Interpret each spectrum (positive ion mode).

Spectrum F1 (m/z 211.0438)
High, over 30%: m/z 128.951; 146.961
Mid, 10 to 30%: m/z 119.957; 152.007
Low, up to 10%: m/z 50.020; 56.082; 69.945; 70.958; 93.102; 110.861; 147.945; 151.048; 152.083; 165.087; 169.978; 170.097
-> Reads as inorganic or metal-containing ion. Confidence 0.80. RT 512 s.

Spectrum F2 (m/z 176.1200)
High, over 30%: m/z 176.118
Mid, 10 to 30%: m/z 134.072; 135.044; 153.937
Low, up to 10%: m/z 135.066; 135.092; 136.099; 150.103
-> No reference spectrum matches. Formula: undetermined. Fragments with one fitting formula: 150.103 C8H12N3+, 134.072 C7H8N3+. RT 511 s.

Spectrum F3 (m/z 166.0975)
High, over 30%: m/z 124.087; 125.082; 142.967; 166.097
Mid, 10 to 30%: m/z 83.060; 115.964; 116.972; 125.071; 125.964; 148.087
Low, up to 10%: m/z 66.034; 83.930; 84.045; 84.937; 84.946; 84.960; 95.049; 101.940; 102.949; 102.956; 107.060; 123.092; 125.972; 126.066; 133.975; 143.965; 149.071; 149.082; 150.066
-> Fragments: 148.087 C8H10N3+, 125.071 C6H9N2O+, 124.087 C6H10N3+, 83.060 C4H7N2+. Ion C8H12N3O+, likely [M+H]+ of C8H11N3O; structure open. RT 514 s.

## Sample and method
Sample origin: Rattus norvegicus
Acquired on: Q Exactive
Study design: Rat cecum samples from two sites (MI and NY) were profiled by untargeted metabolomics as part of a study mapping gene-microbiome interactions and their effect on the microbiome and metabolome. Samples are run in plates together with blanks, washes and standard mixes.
Setting: site MI
Method: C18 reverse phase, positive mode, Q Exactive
Material: cecum
Extract: 50% MeOH
Data set: CMI - SEED - Cecum Metabolomics
Tags: rat, cecum, SEED, CMI
Accession: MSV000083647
